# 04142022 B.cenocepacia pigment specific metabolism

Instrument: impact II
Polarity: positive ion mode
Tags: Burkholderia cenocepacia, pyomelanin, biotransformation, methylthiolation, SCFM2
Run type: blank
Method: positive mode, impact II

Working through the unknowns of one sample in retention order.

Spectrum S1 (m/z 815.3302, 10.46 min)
* 195.0626,9 [C8H12NaO4+]
* 281.0995,35 [C12H18NaO6+]
* 282.1029,4
* 299.1101,9 [C12H20NaO7+]
* 367.1360,37 [C16H24NaO8+]
* 368.1394,7
* 385.1472,14
* 453.1729,29
* 454.1746,5
* 471.1834,15
* 539.2112,14 [C26H35O12+]
* 557.2213,7 [C26H37O13+]
* 625.2463,7
* 815.3292,100 [C36H56NaO19+ (precursor)]
Interpretation: Likely CC(O)CC(=O)OC(C)CC(=O)OC(C)CC(=O)OC(C)CC(=O)OC(C)CC(=O)OC(C)CC(=O)OC(C)CC(=O)OC(C)CC(=O)OC(C)CC(=O)O (C36H56O19, [M+Na]+). Class: Carboxylic acids and derivatives. Estimated probability 0.79.
Possible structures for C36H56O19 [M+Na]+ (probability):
CC(O)CC(=O)OC(C)CC(=O)OC(C)CC(=O)OC(C)CC(=O)OC(C)CC(=O)OC(C)CC(=O)OC(C)CC(=O)OC(C)CC(=O)OC(C)CC(=O)O, p=0.79
something else, p=0.21

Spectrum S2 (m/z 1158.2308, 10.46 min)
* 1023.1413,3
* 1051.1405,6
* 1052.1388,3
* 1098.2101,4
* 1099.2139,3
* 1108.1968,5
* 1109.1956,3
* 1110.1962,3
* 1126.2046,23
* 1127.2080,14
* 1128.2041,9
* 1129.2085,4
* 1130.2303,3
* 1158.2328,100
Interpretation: Neutral losses: CH4O to 1126.2046, C2H4O2 to 1098.2101. No confident formula. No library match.

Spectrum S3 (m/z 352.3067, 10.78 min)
* 86.0346,3
* 99.0914,4 [C5H11N2+]
* 128.1439,3 [C8H18N+]
* 142.0968,16 [C6H12N3O+]
* 155.1548,6 [C9H19N2+]
* 198.1597,50 [C10H20N3O+]
* 199.1630,4
* 240.1814,10 [C11H22N5O+]
* 250.2022,9 [C13H24N5+]
* 251.2027,3
* 296.2451,20
* 297.2464,3
* 334.2389,3
* 352.3069,100 [C19H38N5O+ (precursor)]
Interpretation: Tentatively 4,6-bis(dibutylamino)-1H-1,3,5-triazin-2-one, CCCCN(CCCC)c1nc(N(CCCC)CCCC)[nH]c(=O)n1 (C19H37N5O, [M+H]+). Estimated probability 0.54.
Possible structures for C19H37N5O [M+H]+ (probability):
4,6-bis(dibutylamino)-1H-1,3,5-triazin-2-one, CCCCN(CCCC)c1nc(N(CCCC)CCCC)[nH]c(=O)n1, p=0.54
something else, p=0.46

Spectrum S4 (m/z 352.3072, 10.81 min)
* 99.0912,4 [C5H11N2+]
* 128.1436,3 [C8H18N+]
* 142.0970,14 [C6H12N3O+]
* 155.1542,5 [C9H19N2+]
* 156.1561,2
* 198.1599,48 [C10H20N3O+]
* 199.1635,5
* 236.1648,3
* 240.1821,8 [C11H22N5O+]
* 250.2034,3
* 296.2446,19 [C15H30N5O+ (loss of C4H8)]
* 297.2474,3
* 334.2401,4
* 352.3069,100 [C19H38N5O+ (precursor)]
Interpretation: Tentatively 4,6-bis(dibutylamino)-1H-1,3,5-triazin-2-one, CCCCN(CCCC)c1nc(N(CCCC)CCCC)[nH]c(=O)n1 (C19H37N5O, [M+H]+). Estimated probability 0.54.
Possible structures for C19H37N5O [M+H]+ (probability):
4,6-bis(dibutylamino)-1H-1,3,5-triazin-2-one, CCCCN(CCCC)c1nc(N(CCCC)CCCC)[nH]c(=O)n1, p=0.54
something else, p=0.46

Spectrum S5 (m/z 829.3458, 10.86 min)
* 195.0624,4 [C8H12NaO4+]
* 281.0995,13 [C12H18NaO6+]
* 295.1144,8 [C13H20NaO6+]
* 299.1105,5 [C12H20NaO7+]
* 367.1355,11 [C16H24NaO8+]
* 381.1518,9 [C17H26NaO8+]
* 385.1469,5
* 453.1729,7
* 467.1883,11
* 471.1822,4 [C20H32NaO11+]
* 485.1989,4
* 553.2262,6
* 639.2620,4
* 829.3441,100 [C37H58NaO19+ (precursor)]
Interpretation: Tentative composition C37H58NaO19+. Estimated probability 0.59.

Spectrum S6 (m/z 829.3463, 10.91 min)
* 281.1003,15 [C14H17O6+]
* 295.1174,7 [C15H19O6+]
* 367.1347,9 [C16H24NaO8+]
* 381.1508,8 [C17H26NaO8+]
* 399.1622,5 [C17H28NaO9+]
* 453.1739,10 [C22H29O10+]
* 467.1878,6 [C21H32NaO10+]
* 471.1857,6 [C22H31O11+]
* 829.3454,100 [C37H58NaO19+ (precursor)]
Interpretation: Tentative composition C37H58NaO19+. Estimated probability 0.59.

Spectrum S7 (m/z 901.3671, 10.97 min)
* 281.0994,13 [C12H18NaO6+]
* 299.1108,4 [C14H19O7+]
* 367.1361,14 [C16H24NaO8+]
* 368.1383,3
* 385.1473,6
* 453.1729,14
* 471.1833,7
* 539.2091,10
* 557.2217,6 [C26H37O13+]
* 625.2458,6
* 643.2562,4
* 711.2835,4
* 815.3289,3
* 901.3641,100 [C40H62NaO21+ (precursor)]
Interpretation: Likely CC(O)CC(=O)OC(C)CC(=O)OC(C)CC(=O)OC(C)CC(=O)OC(C)CC(=O)OC(C)CC(=O)OC(C)CC(=O)OC(C)CC(=O)OC(C)CC(=O)OC(C)CC(=O)O (C40H62O21, [M+Na]+). Class: Carboxylic acids and derivatives. Estimated probability 0.76.
Possible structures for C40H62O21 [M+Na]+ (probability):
CC(O)CC(=O)OC(C)CC(=O)OC(C)CC(=O)OC(C)CC(=O)OC(C)CC(=O)OC(C)CC(=O)OC(C)CC(=O)OC(C)CC(=O)OC(C)CC(=O)OC(C)CC(=O)O, p=0.76
something else, p=0.24

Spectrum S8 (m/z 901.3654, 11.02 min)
* 281.0992,12 [C12H18NaO6+]
* 299.1089,3 [C12H20NaO7+]
* 367.1364,18
* 385.1465,6 [C16H26NaO9+]
* 453.1725,12 [C20H30NaO10+]
* 454.1778,3
* 471.1847,7 [C22H31O11+]
* 539.2100,9
* 540.2124,3
* 557.2212,6
* 625.2466,6
* 643.2551,3 [C28H44NaO15+]
* 797.3241,3
* 901.3670,100 [C40H62NaO21+ (precursor)]
Interpretation: Likely CC(O)CC(=O)OC(C)CC(=O)OC(C)CC(=O)OC(C)CC(=O)OC(C)CC(=O)OC(C)CC(=O)OC(C)CC(=O)OC(C)CC(=O)OC(C)CC(=O)OC(C)CC(=O)O (C40H62O21, [M+Na]+). Class: Carboxylic acids and derivatives. Estimated probability 0.76.
Possible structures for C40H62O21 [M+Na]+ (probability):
CC(O)CC(=O)OC(C)CC(=O)OC(C)CC(=O)OC(C)CC(=O)OC(C)CC(=O)OC(C)CC(=O)OC(C)CC(=O)OC(C)CC(=O)OC(C)CC(=O)OC(C)CC(=O)O, p=0.76
something else, p=0.24

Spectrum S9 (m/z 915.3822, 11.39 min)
* 281.0997,8 [C12H18NaO6+]
* 295.1159,3 [C15H19O6+]
* 367.1362,9 [C16H24NaO8+]
* 381.1523,5
* 467.1875,6 [C21H32NaO10+]
* 553.2261,6
* 639.2611,4
* 915.3809,100 [C41H64NaO21+ (precursor)]
Interpretation: C41H64NaO21+; most likely C41H64O21 as [M+Na]+. No structure assigned. Estimated probability 0.86.

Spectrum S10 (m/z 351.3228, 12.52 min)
* 141.1133,5 [C6H13N4+]
* 183.1351,5 [C7H15N6+]
* 239.1985,38
* 295.2601,36 [C15H31N6+ (loss of C4H8)]
* 351.3229,100 [C19H39N6+ (precursor)]
Interpretation: C19H39N6+; most likely C19H38N6 as [M+H]+. No structure assigned. Estimated probability 0.96.
Possible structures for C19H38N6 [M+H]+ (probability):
CC(C)(C)Nc1nc(NC(C)(C)C)nc(N(C(C)(C)C)C(C)(C)C)n1 (in silico), p=0.10
2-N,2-N,4-N,6-N-tetrabutyl-1,3,5-triazine-2,4,6-triamine, CCCCNc1nc(NCCCC)nc(N(CCCC)CCCC)n1, p=0.08
CCCCN(CCCC)c1nc(NC(C)(C)C)nc(NC(C)(C)C)n1 (in silico), p=0.06
4-N,6-N-dibutyl-2-N-octyl-1,3,5-triazine-2,4,6-triamine, CCCCCCCCNc1nc(NCCCC)nc(NCCCC)n1, p=0.06
2-N,2-N,4-N,4-N-tetrabutyl-1,3,5-triazine-2,4,6-triamine, CCCCN(CCCC)c1nc(N)nc(N(CCCC)CCCC)n1, p=0.05
something else, p=0.65

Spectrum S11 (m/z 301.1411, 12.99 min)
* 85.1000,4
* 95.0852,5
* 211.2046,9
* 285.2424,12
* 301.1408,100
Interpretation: Tentative composition C16H22NaO4+. This scan alone may not settle the call.

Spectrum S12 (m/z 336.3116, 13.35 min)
* 126.1007,3
* 155.1538,13 [C9H19N2+]
* 168.1237,6 [C7H14N5+]
* 224.1870,23 [C11H22N5+]
* 225.1894,4
* 280.2497,45 [C15H30N5+ (loss of C4H8)]
* 281.2518,7
* 336.3116,100 [C19H38N5+ (precursor)]
Interpretation: Tentatively 2-N,2-N,4-N,4-N-tetrabutyl-1,3,5-triazine-2,4-diamine, CCCCN(CCCC)c1ncnc(N(CCCC)CCCC)n1 (C19H37N5, [M+H]+). Estimated probability 0.60.
Possible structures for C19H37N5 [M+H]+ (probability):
2-N,2-N,4-N,4-N-tetrabutyl-1,3,5-triazine-2,4-diamine, CCCCN(CCCC)c1ncnc(N(CCCC)CCCC)n1, p=0.60
CC(C)CN(CC(C)C)c1ncnc(N(CC(C)C)CC(C)C)n1 (in silico), p=0.03
something else, p=0.37

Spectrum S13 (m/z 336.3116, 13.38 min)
* 99.0915,4 [C5H11N2+]
* 126.1028,3 [C6H12N3+]
* 155.1540,17 [C9H19N2+]
* 168.1241,6 [C7H14N5+]
* 180.1494,3 [C10H18N3+]
* 224.1869,25 [C11H22N5+]
* 225.1886,3
* 280.2495,47 [C15H30N5+ (loss of C4H8)]
* 281.2526,8
* 336.3117,100 [C19H38N5+ (precursor)]
Interpretation: Tentatively 2-N,2-N,4-N,4-N-tetrabutyl-1,3,5-triazine-2,4-diamine, CCCCN(CCCC)c1ncnc(N(CCCC)CCCC)n1 (C19H37N5, [M+H]+). Estimated probability 0.60.
Possible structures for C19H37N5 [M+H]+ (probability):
2-N,2-N,4-N,4-N-tetrabutyl-1,3,5-triazine-2,4-diamine, CCCCN(CCCC)c1ncnc(N(CCCC)CCCC)n1, p=0.60
CC(C)CN(CC(C)C)c1ncnc(N(CC(C)C)CC(C)C)n1 (in silico), p=0.03
something else, p=0.37

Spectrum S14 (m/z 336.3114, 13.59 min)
* 99.0907,5 [C5H11N2+]
* 126.0681,4
* 131.0023,3
* 155.1543,11 [C9H19N2+]
* 168.1237,4 [C7H14N5+]
* 224.1870,18 [C11H22N5+]
* 280.2494,30 [C15H30N5+ (loss of C4H8)]
* 281.2552,4
* 336.3110,100 [C19H38N5+ (precursor)]
Interpretation: Tentatively 2-N,2-N,4-N,4-N-tetrabutyl-1,3,5-triazine-2,4-diamine, CCCCN(CCCC)c1ncnc(N(CCCC)CCCC)n1 (C19H37N5, [M+H]+). Estimated probability 0.59.
Possible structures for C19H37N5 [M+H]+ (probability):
2-N,2-N,4-N,4-N-tetrabutyl-1,3,5-triazine-2,4-diamine, CCCCN(CCCC)c1ncnc(N(CCCC)CCCC)n1, p=0.59
CC(C)CN(CC(C)C)c1ncnc(N(CC(C)C)CC(C)C)n1 (in silico), p=0.03
something else, p=0.38

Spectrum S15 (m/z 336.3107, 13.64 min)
* 131.0012,10
* 155.1550,13
* 224.1331,8
* 224.1867,17 [C11H22N5+]
* 280.2497,33 [C15H30N5+ (loss of C4H8)]
* 299.1896,8
* 336.3106,100 [C19H38N5+ (precursor)]
Interpretation: C19H38N5+; most likely C19H37N5 as [M+H]+. No structure assigned. This scan alone may not settle the call. Estimated probability 0.81.
Possible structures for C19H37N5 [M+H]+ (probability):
2-N,2-N,4-N,4-N-tetrabutyl-1,3,5-triazine-2,4-diamine, CCCCN(CCCC)c1ncnc(N(CCCC)CCCC)n1, p=0.47
something else, p=0.53

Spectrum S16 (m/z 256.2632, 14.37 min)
* 69.0691,1 [C5H9+]
* 74.0592,2 [C3H8NO+]
* 83.0848,1 [C6H11+]
* 88.0754,12 [C4H10NO+]
* 89.0783,1
* 95.0846,1 [C7H11+]
* 97.1008,1 [C7H13+]
* 100.0749,1 [C5H10NO+]
* 102.0913,7 [C5H12NO+]
* 114.0909,1 [C6H12NO+]
* 116.1069,2 [C6H14NO+]
* 130.1219,1 [C7H16NO+]
* 144.1383,1 [C8H18NO+]
* 256.2632,100 [C16H34NO+ (precursor)]
Interpretation: Likely Palmitamide, CCCCCCCCCCCCCCCC(N)=O or a close isomer (C16H33NO, [M+H]+). Class: Fatty Acyls. Estimated probability 0.77.
Possible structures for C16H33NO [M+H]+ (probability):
Palmitamide, CCCCCCCCCCCCCCCC(N)=O, p=0.77
something else, p=0.23

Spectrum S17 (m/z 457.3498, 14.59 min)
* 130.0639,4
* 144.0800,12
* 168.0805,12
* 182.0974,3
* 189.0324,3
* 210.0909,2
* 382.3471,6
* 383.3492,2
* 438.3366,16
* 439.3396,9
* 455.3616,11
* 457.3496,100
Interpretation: Neutral losses: H2O to 439.3396. Low-mass fragments fit 144.0800 C10H10N+. No confident formula. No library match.

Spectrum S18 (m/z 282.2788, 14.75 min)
* 81.0689,8 [C6H9+]
* 83.0854,13 [C6H11+]
* 95.0851,13 [C7H11+]
* 97.1007,15 [C7H13+]
* 109.1010,8 [C8H13+]
* 111.0790,6
* 111.1174,9 [C8H15+]
* 121.1007,5 [C9H13+]
* 128.1070,6 [C7H14NO+]
* 149.1321,6 [C11H17+]
* 243.2306,13
* 247.2410,13 [C18H31+ (loss of H2O + NH3)]
* 265.2534,19
* 282.2794,100 [C18H36NO+ (precursor)]
Interpretation: Composition C18H36NO+; not identified further. Class: Fatty Acyls. Estimated probability 1.00.

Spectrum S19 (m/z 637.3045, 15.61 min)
* 83.0483,5 [C5H7O+]
* 147.1169,17 [C11H15+]
* 227.0485,3
* 239.0471,11 [C11H12O4P+]
* 337.0231,58 [C11H15O8P2+]
* 338.0276,7
* 393.0866,42 [C15H23O8P2+]
* 394.0901,6
* 469.1187,6
* 525.1814,16
* 526.1849,3
* 581.2430,26 [C29H43O8P2+ (loss of C4H8)]
* 582.2484,6
* 637.3048,100 [C33H51O8P2+ (precursor)]
Interpretation: Tentative composition C33H51O8P2+. Estimated probability 0.58.
Possible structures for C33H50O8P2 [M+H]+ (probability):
CC(C)(C)c1ccc(OP2(=O)OCC3(CO2)COP(=O)(Oc2ccc(C(C)(C)C)cc2C(C)(C)C)OC3)c(C(C)(C)C)c1, p=0.47
something else, p=0.53

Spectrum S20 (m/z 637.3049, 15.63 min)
* 83.0488,6 [C5H7O+]
* 147.1168,24 [C11H15+]
* 163.0154,5 [C5H8O4P+]
* 239.0468,14 [C11H12O4P+]
* 337.0242,92 [C18H10O5P+]
* 338.0278,11
* 393.0864,68 [C15H23O8P2+]
* 394.0905,11
* 469.1190,11
* 525.1810,24
* 526.1837,6
* 581.2435,31 [C29H43O8P2+ (loss of C4H8)]
* 582.2469,9
* 637.3051,100 [C33H51O8P2+ (precursor)]
Interpretation: Tentative composition C33H51O8P2+. Estimated probability 0.58.
Possible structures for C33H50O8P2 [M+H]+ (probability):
CC(C)(C)c1ccc(OP2(=O)OCC3(CO2)COP(=O)(Oc2ccc(C(C)(C)C)cc2C(C)(C)C)OC3)c(C(C)(C)C)c1, p=0.47
something else, p=0.53

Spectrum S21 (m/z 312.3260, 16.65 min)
* 88.0749,12 [C4H10NO+]
* 102.0908,5 [C5H12NO+]
* 116.1075,4 [C6H14NO+]
* 256.2631,30 [C16H34NO+ (loss of C4H8)]
* 257.2663,5
* 312.3257,100 [C20H42NO+ (precursor)]
Interpretation: C20H42NO+; most likely C20H41NO as [M+H]+. No structure assigned. Estimated probability 0.99.
Possible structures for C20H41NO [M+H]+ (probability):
Palmitamide, N-isobutyl-, CCCCCCCCCCCCCCCC(=O)NCC(C)C, p=0.09
N-butylhexadecanamide, CCCCCCCCCCCCCCCC(=O)NCCCC, p=0.08
something else, p=0.83

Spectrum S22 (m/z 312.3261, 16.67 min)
* 74.0591,2 [C3H8NO+]
* 88.0751,10 [C4H10NO+]
* 102.0906,8 [C5H12NO+]
* 116.1062,3 [C6H14NO+]
* 130.1245,3
* 144.1375,4 [C8H18NO+]
* 256.2632,30 [C16H34NO+ (loss of C4H8)]
* 257.2676,7
* 312.3256,100 [C20H42NO+ (precursor)]
Interpretation: C20H42NO+; most likely C20H41NO as [M+H]+. No structure assigned. Estimated probability 0.97.
Possible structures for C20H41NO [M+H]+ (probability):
Palmitamide, N-isobutyl-, CCCCCCCCCCCCCCCC(=O)NCC(C)C, p=0.09
N-butylhexadecanamide, CCCCCCCCCCCCCCCC(=O)NCCCC, p=0.08
something else, p=0.83

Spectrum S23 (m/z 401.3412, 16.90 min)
* 81.0692,10 [C6H9+]
* 95.0850,17 [C7H11+]
* 107.0849,4 [C8H11+]
* 109.1006,7 [C8H13+]
* 121.1007,4 [C9H13+]
* 123.1172,4 [C9H15+]
* 135.1156,5 [C10H15+]
* 145.1013,6 [C11H13+]
* 147.1173,6 [C11H15+]
* 157.1006,4 [C12H13+]
* 159.1165,4 [C12H15+]
* 175.1126,9
* 383.3302,4 [C27H43O+ (loss of H2O)]
* 401.3407,100 [C27H45O2+ (precursor)]
Interpretation: Tentatively 7-Oxocholesterol, CC(C)CCCC(C)C1CCC2C3C(=O)C=C4CC(O)CCC4(C)C3CCC12C (C27H44O2, [M+H]+). Class: Steroids and steroid derivatives. Estimated probability 0.60.
Possible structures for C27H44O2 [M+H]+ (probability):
7-Oxocholesterol, CC(C)CCCC(C)C1CCC2C3C(=O)C=C4CC(O)CCC4(C)C3CCC12C, p=0.60
something else, p=0.40

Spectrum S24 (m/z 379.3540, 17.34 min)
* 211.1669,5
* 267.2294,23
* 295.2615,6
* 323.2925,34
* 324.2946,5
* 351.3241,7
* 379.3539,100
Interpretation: C21H43N6+; most likely C21H42N6 as [M+H]+. No structure assigned.

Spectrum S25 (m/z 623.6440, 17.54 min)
* 312.3260,100 [C20H42NO+]
* 313.3298,22
* 540.0059,4
* 622.0279,36
Interpretation: Tentative composition C40H83N2O2+. Estimated probability 0.79.

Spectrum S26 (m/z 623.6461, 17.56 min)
* 312.3262,100 [C20H42NO+]
* 313.3293,20
* 622.0297,31
Interpretation: Tentative composition C40H83N2O2+. Estimated probability 0.79.

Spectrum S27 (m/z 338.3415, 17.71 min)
* 81.0693,12 [C6H9+]
* 83.0848,15 [C6H11+]
* 93.0690,11 [C7H9+]
* 95.0855,11 [C7H11+]
* 97.0639,7 [C6H9O+]
* 97.1012,17 [C7H13+]
* 100.0753,8 [C5H10NO+]
* 111.0802,7 [C7H11O+]
* 114.0904,6 [C6H12NO+]
* 121.1000,10 [C9H13+]
* 142.1227,6 [C8H16NO+]
* 303.3040,10 [C22H39+ (loss of H2O + NH3)]
* 321.3146,21 [C22H41O+ (loss of NH3)]
* 338.3417,100 [C22H44NO+ (precursor)]
Interpretation: C22H44NO+; most likely C22H43NO as [M+H]+. No structure assigned. Class: Fatty Acyls. Estimated probability 0.94.

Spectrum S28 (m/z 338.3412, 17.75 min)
* 69.0693,8 [C5H9+]
* 81.0695,8 [C6H9+]
* 83.0851,18 [C6H11+]
* 93.0694,7 [C7H9+]
* 95.0851,11 [C7H11+]
* 97.0645,7 [C6H9O+]
* 97.1007,15 [C7H13+]
* 100.0752,8 [C5H10NO+]
* 107.0852,7 [C8H11+]
* 111.0802,7 [C7H11O+]
* 114.0910,7 [C6H12NO+]
* 303.3039,7 [C22H39+ (loss of H2O + NH3)]
* 321.3154,19 [C22H41O+ (loss of NH3)]
* 338.3414,100 [C22H44NO+ (precursor)]
Interpretation: C22H44NO+; most likely C22H43NO as [M+H]+. No structure assigned. Estimated probability 0.96.

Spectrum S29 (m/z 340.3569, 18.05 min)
* 83.0849,4 [C6H11+]
* 88.0751,9 [C4H10NO+]
* 97.1007,3 [C7H13+]
* 102.0913,6 [C5H12NO+]
* 116.1070,3 [C6H14NO+]
* 144.1382,4 [C8H18NO+]
* 284.2949,33 [C18H38NO+ (loss of C4H8)]
* 285.2984,7
* 338.3410,12
* 340.3572,100 [C22H46NO+ (precursor)]
Interpretation: C22H46NO+; most likely C22H45NO as [M+H]+. No structure assigned. Class: Fatty Acyls. Estimated probability 0.98.
Possible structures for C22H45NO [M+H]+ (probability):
N-butyloctadecanamide, CCCCCCCCCCCCCCCCCC(=O)NCCCC, p=0.23
something else, p=0.77
